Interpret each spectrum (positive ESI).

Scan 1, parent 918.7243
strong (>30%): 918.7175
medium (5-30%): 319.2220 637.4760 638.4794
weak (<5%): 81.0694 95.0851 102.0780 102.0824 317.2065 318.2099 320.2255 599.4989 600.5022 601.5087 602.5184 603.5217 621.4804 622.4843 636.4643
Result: Ion formula probably C57H98NaO7+. The selected precursor is its M+1 isotope peak. Elutes at 13.5 min. Energy setting: 27.

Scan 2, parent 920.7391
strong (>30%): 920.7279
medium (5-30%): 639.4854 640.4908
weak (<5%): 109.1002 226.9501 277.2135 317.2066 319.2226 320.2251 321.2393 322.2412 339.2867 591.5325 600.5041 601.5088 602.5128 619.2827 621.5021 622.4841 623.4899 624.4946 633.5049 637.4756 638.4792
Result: Ion formula probably C57H100NaO7+. The selected precursor is its M+1 isotope peak. Elutes at 13.5 min. Energy setting: 27.

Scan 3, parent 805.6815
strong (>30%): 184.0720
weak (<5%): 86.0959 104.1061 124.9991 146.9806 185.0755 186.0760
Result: Ion formula probably C45H94N2O7P+. Estimated probability 0.74. Elutes at 13.5 min. Energy setting: 27.
Peak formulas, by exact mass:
184.0720 C5H15NO4P+

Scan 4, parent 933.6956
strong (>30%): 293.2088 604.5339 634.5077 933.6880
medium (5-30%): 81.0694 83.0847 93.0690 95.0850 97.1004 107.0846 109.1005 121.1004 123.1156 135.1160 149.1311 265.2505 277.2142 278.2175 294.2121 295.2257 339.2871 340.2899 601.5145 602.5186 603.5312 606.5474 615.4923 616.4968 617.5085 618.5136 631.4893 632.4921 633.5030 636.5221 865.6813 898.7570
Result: Ion formula C57H98KO7+; adduct and structure open. Another ion of the same compound would help confirm this. Estimated probability 0.95. The spectrum may be mixed. Elutes at 13.5 min. Energy setting: 27.
Peak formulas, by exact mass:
933.6880 C57H98KO7+ (precursor)
636.5221 C41H73KO2+•
633.5030 C39H69O6+
631.4893 C39H67O6+
617.5085 C39H69O5+
616.4968 C41H69KO+•
615.4923 C39H67O5+
606.5474 C41H75K+•
603.5312 C39H71O4+
601.5145 C39H69O4+
339.2871 C21H39O3+
295.2257 C18H31O3+
293.2088 C18H29O3+
277.2142 C18H29O2+
265.2505 C18H33O+
149.1311 C11H17+
135.1160 C10H15+
123.1156 C9H15+
121.1004 C9H13+
109.1005 C8H13+
107.0846 C8H11+
97.1004 C7H13+
95.0850 C7H11+
93.0690 C7H9+
83.0847 C6H11+
81.0694 C6H9+

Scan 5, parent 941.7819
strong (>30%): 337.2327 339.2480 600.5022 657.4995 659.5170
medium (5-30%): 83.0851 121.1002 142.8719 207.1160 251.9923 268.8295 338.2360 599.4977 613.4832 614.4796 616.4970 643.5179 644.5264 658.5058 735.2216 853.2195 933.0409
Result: Ion formula probably C57H106NaO8+. Another ion of the same compound would help confirm this. Elutes at 13.5 min. Energy setting: 27.

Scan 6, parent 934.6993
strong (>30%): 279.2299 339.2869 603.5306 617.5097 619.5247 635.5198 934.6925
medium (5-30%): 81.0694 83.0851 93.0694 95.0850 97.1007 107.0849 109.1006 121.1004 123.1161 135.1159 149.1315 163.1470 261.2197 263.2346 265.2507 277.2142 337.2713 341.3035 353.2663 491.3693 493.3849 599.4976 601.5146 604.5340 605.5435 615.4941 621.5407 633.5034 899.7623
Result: By mass alone: 163.1470 C12H19+, 149.1315 C11H17+, 135.1159 C10H15+, 123.1161 C9H15+, 121.1004 C9H13+, 109.1006 C8H13+, 107.0849 C8H11+, 97.1007 C7H13+, 95.0850 C7H11+, 93.0694 C7H9+, 83.0851 C6H11+, 81.0694 C6H9+. The spectrum may be mixed. Elutes at 13.5 min. Energy setting: 27.

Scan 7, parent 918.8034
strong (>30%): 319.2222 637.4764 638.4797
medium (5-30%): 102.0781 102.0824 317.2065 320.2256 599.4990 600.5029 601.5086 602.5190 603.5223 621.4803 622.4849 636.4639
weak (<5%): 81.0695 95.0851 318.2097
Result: Ion formula C57H106NO7+; adduct and structure open. The selected precursor is its M+2 isotope peak. The spectrum may be mixed. Elutes at 13.5 min. Energy setting: 27.

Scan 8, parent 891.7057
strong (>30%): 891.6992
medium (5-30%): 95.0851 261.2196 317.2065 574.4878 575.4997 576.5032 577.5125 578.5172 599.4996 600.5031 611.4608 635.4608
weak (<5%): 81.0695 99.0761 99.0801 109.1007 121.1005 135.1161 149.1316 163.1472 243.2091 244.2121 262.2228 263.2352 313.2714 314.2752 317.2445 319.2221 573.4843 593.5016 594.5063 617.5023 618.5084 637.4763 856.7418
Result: Ion formula probably C55H96NaO7+. Elutes at 13.6 min. Energy setting: 27.
Peak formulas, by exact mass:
891.6992 C55H96NaO7+ (precursor)
635.4608 C39H64NaO5+
611.4608 C37H64NaO5+
577.5125 C35H70NaO4+
573.4843 C37H65O4+
319.2221 C18H32NaO3+
317.2445 C21H33O2+
317.2065 C18H30NaO3+
313.2714 C19H37O3+
263.2352 C18H31O+
261.2196 C18H29O+
243.2091 C18H27+
163.1472 C12H19+
149.1316 C11H17+
135.1161 C10H15+
121.1005 C9H13+
109.1007 C8H13+
99.0801 C6H11O+
95.0851 C7H11+
81.0695 C6H9+

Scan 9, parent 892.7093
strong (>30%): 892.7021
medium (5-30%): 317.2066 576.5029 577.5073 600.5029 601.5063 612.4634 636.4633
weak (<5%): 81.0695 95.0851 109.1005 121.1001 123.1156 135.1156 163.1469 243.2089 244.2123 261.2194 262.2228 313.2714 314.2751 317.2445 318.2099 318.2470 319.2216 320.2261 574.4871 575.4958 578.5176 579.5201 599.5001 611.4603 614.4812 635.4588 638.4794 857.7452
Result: Ion formula probably C55H96NaO7+. The selected precursor is its M+1 isotope peak. Elutes at 13.6 min. Energy setting: 27.

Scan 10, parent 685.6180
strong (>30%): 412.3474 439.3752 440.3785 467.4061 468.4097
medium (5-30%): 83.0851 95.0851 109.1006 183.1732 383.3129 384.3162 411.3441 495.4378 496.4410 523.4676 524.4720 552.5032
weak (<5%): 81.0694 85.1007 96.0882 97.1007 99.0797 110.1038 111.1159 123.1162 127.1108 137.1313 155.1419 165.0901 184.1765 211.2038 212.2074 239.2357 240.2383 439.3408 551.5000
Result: Ion formula C41H82NO6+; adduct and structure open. The selected precursor is its M+1 isotope peak. Elutes at 13.6 min. Energy setting: 27.

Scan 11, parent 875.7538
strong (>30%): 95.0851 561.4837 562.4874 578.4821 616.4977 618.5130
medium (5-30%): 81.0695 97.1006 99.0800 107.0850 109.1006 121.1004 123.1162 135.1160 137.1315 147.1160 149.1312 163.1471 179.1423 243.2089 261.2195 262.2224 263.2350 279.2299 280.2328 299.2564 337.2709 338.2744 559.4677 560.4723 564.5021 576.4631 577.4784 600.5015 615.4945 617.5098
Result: Ion formula probably C54H100NO7+. The selected precursor is its M+1 isotope peak. Estimated probability 0.78. Elutes at 13.6 min. Energy setting: 27.

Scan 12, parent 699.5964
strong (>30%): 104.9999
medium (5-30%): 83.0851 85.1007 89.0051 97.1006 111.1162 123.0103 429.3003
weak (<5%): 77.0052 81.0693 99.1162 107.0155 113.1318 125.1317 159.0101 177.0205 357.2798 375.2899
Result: Ion formula probably C42H83O5S+. Estimated probability 0.58. Elutes at 13.6 min. Energy setting: 27.
Ranked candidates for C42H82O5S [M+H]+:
octadecyl 3-(3-octadecoxy-3-oxopropyl)sulfinylpropanoate, CCCCCCCCCCCCCCCCCCOC(=O)CCS(=O)CCC(=O)OCCCCCCCCCCCCCCCCCC 0.23
CC(C)CCCCCCCCCCCCCCCOC(=O)CC[S+]([O-])CCC(=O)OCCCCCCCCCCCCCCCC(C)C (in silico) 0.03
none of these 0.74
Peak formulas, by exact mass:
429.3003 C24H45O4S+
125.1317 C9H17+
123.0103 C3H7O3S+
111.1162 C8H15+
104.9999 C3H5O2S+
97.1006 C7H13+
89.0051 C3H5OS+
85.1007 C6H13+
83.0851 C6H11+

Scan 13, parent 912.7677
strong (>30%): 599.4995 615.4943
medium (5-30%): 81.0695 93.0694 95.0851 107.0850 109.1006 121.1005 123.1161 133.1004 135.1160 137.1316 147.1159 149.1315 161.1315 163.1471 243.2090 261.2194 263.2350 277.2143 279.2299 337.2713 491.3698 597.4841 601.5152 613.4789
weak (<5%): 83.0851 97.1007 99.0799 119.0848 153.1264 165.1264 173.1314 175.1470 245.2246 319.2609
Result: Ion formula probably C57H102NO7+. Elutes at 13.6 min. Energy setting: 27.
Peak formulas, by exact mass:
615.4943 C39H67O5+
613.4789 C39H65O5+
601.5152 C39H69O4+
599.4995 C39H67O4+
597.4841 C39H65O4+
491.3698 C30H51O5+
337.2713 C21H37O3+
279.2299 C18H31O2+
277.2143 C18H29O2+
263.2350 C18H31O+
261.2194 C18H29O+
245.2246 C18H29+
243.2090 C18H27+
175.1470 C13H19+
163.1471 C12H19+
161.1315 C12H17+
149.1315 C11H17+
147.1159 C11H15+
137.1316 C10H17+
135.1160 C10H15+
133.1004 C10H13+
123.1161 C9H15+
121.1005 C9H13+
119.0848 C9H11+
109.1006 C8H13+
107.0850 C8H11+
99.0799 C6H11O+
95.0851 C7H11+
93.0694 C7H9+
81.0695 C6H9+

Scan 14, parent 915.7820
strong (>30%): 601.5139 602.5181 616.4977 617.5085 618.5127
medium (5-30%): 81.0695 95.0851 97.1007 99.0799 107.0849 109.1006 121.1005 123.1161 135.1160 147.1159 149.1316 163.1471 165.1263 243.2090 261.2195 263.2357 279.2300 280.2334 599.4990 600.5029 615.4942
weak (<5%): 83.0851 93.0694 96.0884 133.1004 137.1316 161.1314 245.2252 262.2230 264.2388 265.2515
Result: Ion formula C57H104NO7+; adduct and structure open. The selected precursor is its M+1 isotope peak. Elutes at 13.6 min. Energy setting: 27.

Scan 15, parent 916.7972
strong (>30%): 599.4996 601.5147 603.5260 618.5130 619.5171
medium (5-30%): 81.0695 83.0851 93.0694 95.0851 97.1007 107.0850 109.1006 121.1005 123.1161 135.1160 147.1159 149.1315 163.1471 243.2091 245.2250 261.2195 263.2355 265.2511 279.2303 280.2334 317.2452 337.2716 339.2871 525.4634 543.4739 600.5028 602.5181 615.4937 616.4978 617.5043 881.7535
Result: Ion formula probably C57H106NO7+. Elutes at 13.6 min. Energy setting: 27.
Peak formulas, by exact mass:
881.7535 C57H101O6+ (H2O + NH3 lost)
615.4937 C39H67O5+
601.5147 C39H69O4+
599.4996 C39H67O4+
543.4739 C36H63O3+
525.4634 C36H61O2+
339.2871 C21H39O3+
337.2716 C21H37O3+
317.2452 C21H33O2+
279.2303 C18H31O2+
265.2511 C18H33O+
263.2355 C18H31O+
261.2195 C18H29O+
245.2250 C18H29+
243.2091 C18H27+
163.1471 C12H19+
149.1315 C11H17+
147.1159 C11H15+
135.1160 C10H15+
123.1161 C9H15+
121.1005 C9H13+
109.1006 C8H13+
107.0850 C8H11+
97.1007 C7H13+
95.0851 C7H11+
93.0694 C7H9+
83.0851 C6H11+
81.0695 C6H9+

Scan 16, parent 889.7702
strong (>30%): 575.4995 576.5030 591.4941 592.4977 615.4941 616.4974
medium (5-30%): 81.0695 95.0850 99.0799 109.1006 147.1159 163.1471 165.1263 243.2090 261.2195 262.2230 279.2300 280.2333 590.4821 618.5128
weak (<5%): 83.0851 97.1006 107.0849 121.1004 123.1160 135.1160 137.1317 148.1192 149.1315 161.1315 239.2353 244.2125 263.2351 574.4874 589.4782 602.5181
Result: Ion formula C55H102NO7+; adduct and structure open. The selected precursor is its M+1 isotope peak. Elutes at 13.6 min. Energy setting: 27.

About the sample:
Organism or sample type: Helicoverpa armigera
Acquired on: Thermo Fusion Tribrid Orbitrap
Medium: artificial diet
Time: early response (0.5-6 h)
Method: positive mode
Material: whole larvae
Treatment: artificial diet (control)
Sample: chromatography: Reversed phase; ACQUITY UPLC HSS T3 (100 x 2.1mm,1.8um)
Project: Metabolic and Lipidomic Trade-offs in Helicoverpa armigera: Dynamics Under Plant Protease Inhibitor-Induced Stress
